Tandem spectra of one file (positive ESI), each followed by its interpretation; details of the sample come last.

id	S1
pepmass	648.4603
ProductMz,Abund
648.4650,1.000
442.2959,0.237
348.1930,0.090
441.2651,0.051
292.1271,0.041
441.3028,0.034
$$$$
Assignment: Tentative formulas, best first: C34H67NO8P+, score 0.34; C41H62NO5+, score 0.16. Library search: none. Retention time: 2172 s.

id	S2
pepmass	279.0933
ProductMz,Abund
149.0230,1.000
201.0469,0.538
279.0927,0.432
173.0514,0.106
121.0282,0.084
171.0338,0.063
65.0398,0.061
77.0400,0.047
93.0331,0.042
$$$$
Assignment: Composition C18H16OP+; not identified further. Retention time: 2170 s.

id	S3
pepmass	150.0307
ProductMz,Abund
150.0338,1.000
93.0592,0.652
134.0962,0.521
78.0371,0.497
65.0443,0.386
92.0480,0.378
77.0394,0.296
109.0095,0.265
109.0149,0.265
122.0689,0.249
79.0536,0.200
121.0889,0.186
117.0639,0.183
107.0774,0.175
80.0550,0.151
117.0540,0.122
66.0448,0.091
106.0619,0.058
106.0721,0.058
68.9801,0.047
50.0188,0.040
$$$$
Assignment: By mass alone: 77.0394 C6H5+. Formula: undetermined. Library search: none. Retention time: 2171 s.

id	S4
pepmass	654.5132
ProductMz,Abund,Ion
311.2967,1.000,C20H39O2+
637.5021,0.056,
$$$$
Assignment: Best ion formula, uncertain: C34H72NO10+. A better scan would help confirm this. Retention time: 2167 s.
Ranked candidates for C34H68O10 [M+NH4]+: CCCCCCCCCCCCCCCCCC(=O)OCCOCCOCCOCCOCCOCCOCCOCCO: 0.23; not listed: 0.77

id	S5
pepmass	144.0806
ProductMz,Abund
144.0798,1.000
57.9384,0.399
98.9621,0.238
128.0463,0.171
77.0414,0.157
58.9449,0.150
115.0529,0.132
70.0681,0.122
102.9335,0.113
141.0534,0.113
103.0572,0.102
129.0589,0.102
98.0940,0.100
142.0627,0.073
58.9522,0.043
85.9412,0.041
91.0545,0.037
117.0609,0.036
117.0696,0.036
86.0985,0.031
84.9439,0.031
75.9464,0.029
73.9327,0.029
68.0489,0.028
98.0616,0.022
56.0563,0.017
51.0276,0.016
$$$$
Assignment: Best ion formula, uncertain: C10H10N+. This spectrum alone may not be enough to confirm it. Some main peaks are unassigned, so the spectrum may be mixed. Retention time: 2170 s.

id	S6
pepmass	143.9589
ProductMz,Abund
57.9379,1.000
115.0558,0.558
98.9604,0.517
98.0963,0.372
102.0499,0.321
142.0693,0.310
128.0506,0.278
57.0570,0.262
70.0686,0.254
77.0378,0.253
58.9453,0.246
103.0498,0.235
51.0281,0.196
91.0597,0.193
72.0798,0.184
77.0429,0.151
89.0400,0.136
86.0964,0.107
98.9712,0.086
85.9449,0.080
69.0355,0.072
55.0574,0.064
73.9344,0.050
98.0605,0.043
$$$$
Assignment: Formula: undetermined. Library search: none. Retention time: 2173 s.

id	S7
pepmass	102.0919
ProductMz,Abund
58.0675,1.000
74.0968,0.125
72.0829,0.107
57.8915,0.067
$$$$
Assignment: Losses from the precursor: CO to 74.0968. By mass alone: 74.0968 C4H12N+. Formula: undetermined. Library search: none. Retention time: 2170 s.

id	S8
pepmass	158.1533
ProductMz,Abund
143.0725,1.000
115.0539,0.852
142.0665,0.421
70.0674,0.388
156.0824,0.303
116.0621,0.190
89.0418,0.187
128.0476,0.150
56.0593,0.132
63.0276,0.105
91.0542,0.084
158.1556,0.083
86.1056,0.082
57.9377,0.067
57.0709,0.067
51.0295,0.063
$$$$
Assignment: By mass alone: 57.0709 C4H9+. Formula: undetermined. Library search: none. Retention time: 2171 s.

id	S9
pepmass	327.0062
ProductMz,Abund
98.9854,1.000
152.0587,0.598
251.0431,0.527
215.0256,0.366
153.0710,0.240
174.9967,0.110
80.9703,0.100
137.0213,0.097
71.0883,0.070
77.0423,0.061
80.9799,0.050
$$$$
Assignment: Best ion formula, uncertain: C9H19Cl3O4P+. A better scan would help confirm this. Retention time: 2167 s.

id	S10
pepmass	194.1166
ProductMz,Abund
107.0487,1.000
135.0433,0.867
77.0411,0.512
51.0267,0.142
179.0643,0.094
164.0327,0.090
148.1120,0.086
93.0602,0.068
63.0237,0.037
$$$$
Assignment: Losses from the precursor: C3H9N to 135.0433. By mass alone: 148.1120 C10H14N+. Formula: undetermined. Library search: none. Retention time: 2168 s.

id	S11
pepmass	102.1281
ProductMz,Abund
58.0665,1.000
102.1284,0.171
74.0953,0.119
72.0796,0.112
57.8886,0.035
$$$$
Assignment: Best ion formula, uncertain: C6H16N+. This spectrum alone may not be enough to confirm it. Retention time: 2168 s.

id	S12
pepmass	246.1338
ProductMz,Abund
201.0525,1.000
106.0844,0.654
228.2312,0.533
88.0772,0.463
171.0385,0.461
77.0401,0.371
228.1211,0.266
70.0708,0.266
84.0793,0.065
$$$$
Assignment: Best ion formula, uncertain: C11H20NO5+. This spectrum alone may not be enough to confirm it. Retention time: 2171 s.

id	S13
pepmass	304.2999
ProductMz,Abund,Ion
304.3029,1.000,C21H38N+ (precursor)
91.0555,0.618,C7H7+
212.2409,0.283,
212.2275,0.166,
58.0682,0.126,
$$$$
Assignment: Best ion formula, uncertain: C21H38N+. This spectrum alone may not be enough to confirm it. Retention time: 2169 s.
Ranked candidates for C21H38N [M]+: Benzododecinium, CCCCCCCCCCCC[N+](C)(C)Cc1ccccc1: 0.54; not listed: 0.46

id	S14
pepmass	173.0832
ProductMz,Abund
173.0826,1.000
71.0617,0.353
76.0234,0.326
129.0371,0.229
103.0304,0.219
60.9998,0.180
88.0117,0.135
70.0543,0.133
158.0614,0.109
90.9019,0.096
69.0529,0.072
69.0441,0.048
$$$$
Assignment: By mass alone: 69.0441 C3H5N2+. Formula: undetermined. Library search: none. Retention time: 2170 s.

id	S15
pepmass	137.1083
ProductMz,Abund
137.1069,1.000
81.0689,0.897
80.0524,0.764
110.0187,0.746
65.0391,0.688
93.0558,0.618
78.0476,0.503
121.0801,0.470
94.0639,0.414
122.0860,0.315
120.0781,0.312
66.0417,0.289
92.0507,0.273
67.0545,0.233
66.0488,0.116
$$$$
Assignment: Losses from the precursor: C2H7N to 92.0507. By mass alone: 92.0507 C6H6N+, 67.0545 C5H7+, 65.0391 C5H5+. Formula: undetermined. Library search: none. Retention time: 2173 s.

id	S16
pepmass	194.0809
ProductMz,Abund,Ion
135.0437,1.000,C8H7O2+ loss of C2H5NO
107.0489,0.648,C7H7O+ loss of C3H5NO2
77.0406,0.281,
58.0712,0.125,
50.0209,0.110,
103.0546,0.105,C8H7+ loss of C2H5NO3
165.0701,0.067,
151.0549,0.064,
95.0603,0.051,
65.0355,0.042,
79.0613,0.031,
$$$$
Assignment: Best ion formula, uncertain: C10H12NO3+. This spectrum alone may not be enough to confirm it. Retention time: 2167 s.

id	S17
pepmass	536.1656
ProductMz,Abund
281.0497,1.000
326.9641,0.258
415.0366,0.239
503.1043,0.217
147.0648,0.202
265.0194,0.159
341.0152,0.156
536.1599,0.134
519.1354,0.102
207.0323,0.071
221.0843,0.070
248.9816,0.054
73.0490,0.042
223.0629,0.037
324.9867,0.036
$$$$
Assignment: Reads as siloxane background ion. Retention time: 2173 s.

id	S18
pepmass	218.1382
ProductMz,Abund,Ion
200.1272,1.000,C10H18NO3+ loss of H2O
84.0815,0.276,C5H10N+
156.1017,0.171,C8H14NO2+ loss of C2H6O2
70.0682,0.137,
128.1050,0.124,
126.0886,0.092,
94.8972,0.089,
152.1089,0.068,
152.0990,0.067,
135.9264,0.064,
71.0876,0.061,
88.0765,0.051,C4H10NO+
156.1093,0.046,
182.1134,0.037,
95.0632,0.036,
$$$$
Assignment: Best ion formula, uncertain: C10H20NO4+. This ion alone may not settle the call. Retention time: 2169 s.

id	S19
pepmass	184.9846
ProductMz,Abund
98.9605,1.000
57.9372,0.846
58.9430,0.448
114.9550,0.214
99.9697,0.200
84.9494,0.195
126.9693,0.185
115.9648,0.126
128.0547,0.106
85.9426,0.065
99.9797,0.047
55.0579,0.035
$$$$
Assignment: Reads as inorganic or metal-containing ion. Retention time: 2169 s.

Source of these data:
Source given for the study: vinegar
MS platform: Agilent 5977B,  TripleTOF5600
Material: commercial vinegar
Study: Comprehensive Metabolomic Comparison of Five Cereal Vinegars Using Non-Targeted and Chemical Isotope Labeling LC-MS Analysis
